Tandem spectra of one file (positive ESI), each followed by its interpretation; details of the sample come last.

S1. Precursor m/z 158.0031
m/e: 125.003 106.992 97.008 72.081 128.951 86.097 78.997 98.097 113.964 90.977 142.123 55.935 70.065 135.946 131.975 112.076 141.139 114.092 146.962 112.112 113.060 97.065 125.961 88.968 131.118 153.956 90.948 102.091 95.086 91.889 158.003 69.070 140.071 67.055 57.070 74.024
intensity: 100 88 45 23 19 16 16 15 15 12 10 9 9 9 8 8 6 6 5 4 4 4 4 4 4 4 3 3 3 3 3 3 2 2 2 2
Not annotated. Eluted at 4.0 min.

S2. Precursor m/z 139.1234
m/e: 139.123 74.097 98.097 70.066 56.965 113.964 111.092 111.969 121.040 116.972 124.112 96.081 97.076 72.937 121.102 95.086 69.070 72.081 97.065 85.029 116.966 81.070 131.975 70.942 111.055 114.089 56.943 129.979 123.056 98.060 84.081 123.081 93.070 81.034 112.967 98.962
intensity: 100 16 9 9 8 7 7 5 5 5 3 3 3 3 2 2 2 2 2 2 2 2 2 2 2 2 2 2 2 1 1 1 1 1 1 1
Ion formula probably C8H15N2+. The call may need more than this one scan. Eluted at 3.9 min.
Peak assignments: m/z 69.070 C5H9+ (loss of C3H6N2) | m/z 70.066 C4H8N+ (loss of C4H7N) | m/z 72.081 C4H10N+ (loss of C4H5N) | m/z 74.097 C4H12N+ (loss of C4H3N) | m/z 81.070 C6H9+ (loss of C2H6N2) | m/z 84.081 C5H10N+ (loss of C3H5N) | m/z 93.070 C7H9+ (loss of CH6N2) | m/z 95.086 C7H11+ (loss of CH4N2) | m/z 96.081 C6H10N+ (loss of C2H5N) | m/z 97.076 C5H9N2+ (loss of C3H6) | m/z 98.097 C6H12N+ (loss of C2H3N) | m/z 111.092 C6H11N2+ (loss of C2H4) | m/z 139.123 C8H15N2+ (precursor)

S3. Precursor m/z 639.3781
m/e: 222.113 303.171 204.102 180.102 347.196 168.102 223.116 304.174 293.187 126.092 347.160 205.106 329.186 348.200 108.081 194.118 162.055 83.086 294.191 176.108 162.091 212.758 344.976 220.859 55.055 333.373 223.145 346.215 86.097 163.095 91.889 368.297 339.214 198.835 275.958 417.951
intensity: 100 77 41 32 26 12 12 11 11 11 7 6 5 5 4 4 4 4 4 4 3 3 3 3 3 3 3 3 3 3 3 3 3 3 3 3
Fragments with one fitting formula: 168.102 C9H14NO2+, 126.092 C7H12NO+. Eluted at 4.0 min.

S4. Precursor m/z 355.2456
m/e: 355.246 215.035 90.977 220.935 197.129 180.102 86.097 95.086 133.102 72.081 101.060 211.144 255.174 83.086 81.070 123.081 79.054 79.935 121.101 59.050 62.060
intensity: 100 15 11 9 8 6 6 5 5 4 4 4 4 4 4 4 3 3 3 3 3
Fragments with one fitting formula: 133.102 C10H13+, 123.081 C8H11O+, 121.101 C9H13+, 101.060 C5H9O2+, 95.086 C7H11+, 86.097 C5H12N+, 83.086 C6H11+, 81.070 C6H9+, 79.054 C6H7+, 72.081 C4H10N+, 62.060 C2H8NO+, 59.050 C3H7O+. Possible markers: 86.097 (leucine or isoleucine immonium). Eluted at 4.0 min.

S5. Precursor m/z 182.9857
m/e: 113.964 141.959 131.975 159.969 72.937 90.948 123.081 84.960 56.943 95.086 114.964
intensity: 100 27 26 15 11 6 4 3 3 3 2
Reads as inorganic or metal-containing ion. Eluted at 4.1 min.

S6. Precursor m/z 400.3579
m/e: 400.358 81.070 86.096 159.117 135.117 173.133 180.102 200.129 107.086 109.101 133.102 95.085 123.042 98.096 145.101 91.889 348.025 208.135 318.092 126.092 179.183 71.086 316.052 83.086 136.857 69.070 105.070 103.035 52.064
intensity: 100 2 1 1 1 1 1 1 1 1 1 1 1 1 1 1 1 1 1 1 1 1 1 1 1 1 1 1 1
Ion formula probably C27H46NO+. Class: Steroids and steroid derivatives. Eluted at 3.9 min.
Candidates for C27H45NO [M+H]+, with the chance of each: CC1CCC(C(C)C2CCC3C4CC=C5CC(O)CCC5(C)C4CCC23C)NC1: 14% | CC(CCC1NC1(C)C)C1CCC2C3CC=C4CC(O)CCC4(C)C3CCC12C: 8% | not listed: 78%
Peak assignments: m/z 69.070 C5H9+ | m/z 71.086 C5H11+ | m/z 81.070 C6H9+ | m/z 83.086 C6H11+ | m/z 86.096 C5H12N+ | m/z 95.085 C7H11+ | m/z 98.096 C6H12N+ | m/z 105.070 C8H9+ | m/z 107.086 C8H11+ | m/z 109.101 C8H13+ | m/z 126.092 C7H12NO+ | m/z 133.102 C10H13+ | m/z 135.117 C10H15+ | m/z 145.101 C11H13+ | m/z 159.117 C12H15+ | m/z 173.133 C13H17+ | m/z 400.358 C27H46NO+ (precursor)

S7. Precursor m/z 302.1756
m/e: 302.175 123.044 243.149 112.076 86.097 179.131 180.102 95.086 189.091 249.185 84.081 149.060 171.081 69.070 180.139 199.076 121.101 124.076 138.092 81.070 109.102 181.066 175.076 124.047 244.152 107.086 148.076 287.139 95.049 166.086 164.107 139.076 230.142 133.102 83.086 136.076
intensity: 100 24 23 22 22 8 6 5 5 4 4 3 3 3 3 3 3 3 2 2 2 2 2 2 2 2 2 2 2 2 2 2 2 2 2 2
Likely formula C18H23NO3 ([M+H]+, ion C18H24NO3+). Eluted at 4.0 min.
Candidates for C18H23NO3 [M+H]+, with the chance of each: O=C(C=CC=CCCc1ccc(O)c(O)c1)N1CCCCC1 (in silico): 17% | not listed: 83%
Peak assignments: m/z 69.070 C5H9+ | m/z 81.070 C6H9+ | m/z 83.086 C6H11+ | m/z 84.081 C5H10N+ | m/z 86.097 C5H12N+ | m/z 95.049 C6H7O+ | m/z 95.086 C7H11+ | m/z 107.086 C8H11+ | m/z 109.102 C8H13+ | m/z 112.076 C6H10NO+ | m/z 121.101 C9H13+ | m/z 123.044 C7H7O2+ | m/z 124.076 C7H10NO+ | m/z 133.102 C10H13+ | m/z 136.076 C8H10NO+ | m/z 138.092 C8H12NO+ | m/z 139.076 C8H11O2+ | m/z 148.076 C9H10NO+ | m/z 149.060 C9H9O2+ | m/z 164.107 C10H14NO+ | m/z 166.086 C9H12NO2+ | m/z 171.081 C12H11O+ | m/z 175.076 C11H11O2+ | m/z 179.131 C11H17NO+• | m/z 180.102 C10H14NO2+ | m/z 180.139 C11H18NO+ | m/z 189.091 C12H13O2+ | m/z 199.076 C13H11O2+ | m/z 302.175 C18H24NO3+ (precursor)

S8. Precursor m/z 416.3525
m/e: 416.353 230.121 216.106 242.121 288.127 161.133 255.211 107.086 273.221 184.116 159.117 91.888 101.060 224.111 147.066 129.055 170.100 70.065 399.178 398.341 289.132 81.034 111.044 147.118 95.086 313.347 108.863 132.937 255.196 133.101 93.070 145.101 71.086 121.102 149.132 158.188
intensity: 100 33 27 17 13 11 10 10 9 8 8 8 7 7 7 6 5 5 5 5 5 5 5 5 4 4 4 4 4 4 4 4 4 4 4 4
The ion is C27H46NO2+. This scan alone may not settle the call. Eluted at 4.0 min.

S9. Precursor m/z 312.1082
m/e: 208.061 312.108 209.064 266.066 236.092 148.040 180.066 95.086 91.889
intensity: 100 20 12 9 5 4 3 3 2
Ion formula probably C14H18NO7+. Eluted at 4.1 min.
Peak assignments: m/z 208.061 C10H10NO4+ | m/z 236.092 C12H14NO4+ (loss of C2H4O3) | m/z 266.066 C12H12NO6+ (loss of C2H6O) | m/z 312.108 C14H18NO7+ (precursor)

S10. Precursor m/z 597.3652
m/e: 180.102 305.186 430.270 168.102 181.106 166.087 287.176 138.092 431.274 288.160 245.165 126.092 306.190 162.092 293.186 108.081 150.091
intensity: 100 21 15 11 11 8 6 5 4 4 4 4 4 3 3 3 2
[M+H]+ of C33H48N4O6; best candidate, uncertain: Stercobilinogen, CCC1C(=O)NC(Cc2[nH]c(Cc3[nH]c(CC4NC(=O)C(C)C4CC)c(C)c3CCC(=O)O)c(CCC(=O)O)c2C)C1C. Eluted at 4.0 min.
Candidates for C33H48N4O6 [M+H]+, with the chance of each: Stercobilinogen, CCC1C(=O)NC(Cc2[nH]c(Cc3[nH]c(CC4NC(=O)C(C)C4CC)c(C)c3CCC(=O)O)c(CCC(=O)O)c2C)C1C: 60% | not listed: 40%
Peak assignments: m/z 138.092 C8H12NO+ | m/z 166.087 C9H12NO2+ | m/z 168.102 C9H14NO2+ | m/z 180.102 C10H14NO2+ | m/z 287.176 C17H23N2O2+ | m/z 288.160 C17H22NO3+ | m/z 305.186 C17H25N2O3+ | m/z 430.270 C24H36N3O4+

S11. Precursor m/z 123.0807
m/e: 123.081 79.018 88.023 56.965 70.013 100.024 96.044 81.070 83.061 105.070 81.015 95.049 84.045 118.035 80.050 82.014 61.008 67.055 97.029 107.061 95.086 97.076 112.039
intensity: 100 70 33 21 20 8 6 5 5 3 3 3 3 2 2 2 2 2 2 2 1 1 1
Likely formula C8H10O ([M+H]+, ion C8H11O+). Eluted at 3.9 min.

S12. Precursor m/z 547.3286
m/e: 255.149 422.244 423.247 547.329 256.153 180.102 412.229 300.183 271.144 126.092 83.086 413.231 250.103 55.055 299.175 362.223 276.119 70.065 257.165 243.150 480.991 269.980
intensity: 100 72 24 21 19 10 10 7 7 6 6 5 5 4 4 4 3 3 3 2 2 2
Likely formula C32H42N4O4 ([M+H]+, ion C32H43N4O4+). Eluted at 4.1 min.
Peak assignments: m/z 55.055 C4H7+ | m/z 83.086 C6H11+ | m/z 126.092 C7H12NO+ | m/z 180.102 C10H14NO2+ | m/z 255.149 C16H19N2O+ | m/z 271.144 C16H19N2O2+ | m/z 299.175 C18H23N2O2+ | m/z 422.244 C25H32N3O3+ | m/z 547.329 C32H43N4O4+ (precursor)

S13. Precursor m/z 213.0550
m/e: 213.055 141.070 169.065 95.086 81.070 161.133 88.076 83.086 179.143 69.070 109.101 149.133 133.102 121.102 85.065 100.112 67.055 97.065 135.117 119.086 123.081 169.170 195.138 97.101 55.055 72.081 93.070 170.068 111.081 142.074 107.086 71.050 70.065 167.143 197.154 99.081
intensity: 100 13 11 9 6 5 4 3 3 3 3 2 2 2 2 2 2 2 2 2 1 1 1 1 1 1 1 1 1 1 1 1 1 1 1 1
Likely urolithin B, O=c1oc2cc(O)ccc2c2ccccc12 or a close isomer (C13H8O3, [M+H]+). Eluted at 3.9 min.

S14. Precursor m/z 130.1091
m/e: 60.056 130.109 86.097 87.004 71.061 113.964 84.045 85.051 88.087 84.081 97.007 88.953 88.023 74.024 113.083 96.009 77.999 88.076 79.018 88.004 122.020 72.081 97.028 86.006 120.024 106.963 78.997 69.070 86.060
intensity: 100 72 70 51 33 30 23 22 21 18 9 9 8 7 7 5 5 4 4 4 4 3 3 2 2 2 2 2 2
Likely formula C4H11N5 ([M+H]+, ion C4H12N5+). Eluted at 4.0 min.

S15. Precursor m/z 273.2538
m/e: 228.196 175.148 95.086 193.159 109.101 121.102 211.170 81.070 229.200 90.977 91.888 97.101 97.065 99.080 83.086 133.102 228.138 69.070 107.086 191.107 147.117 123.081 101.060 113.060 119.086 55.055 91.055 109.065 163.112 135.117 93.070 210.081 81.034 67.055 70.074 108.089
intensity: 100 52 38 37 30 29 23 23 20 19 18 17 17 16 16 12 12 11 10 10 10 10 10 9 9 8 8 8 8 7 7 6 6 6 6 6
Mass differences fit C2H7N to 228.196. Fragments with one fitting formula: 109.101 C8H13+, 101.060 C5H9O2+, 99.080 C6H11O+, 97.101 C7H13+, 95.086 C7H11+, 83.086 C6H11+, 81.070 C6H9+, 69.070 C5H9+, 67.055 C5H7+, 55.055 C4H7+. Tentative formulas, best first: C15H33N2O2+ (score 0.09, explains 61%). Eluted at 4.0 min.

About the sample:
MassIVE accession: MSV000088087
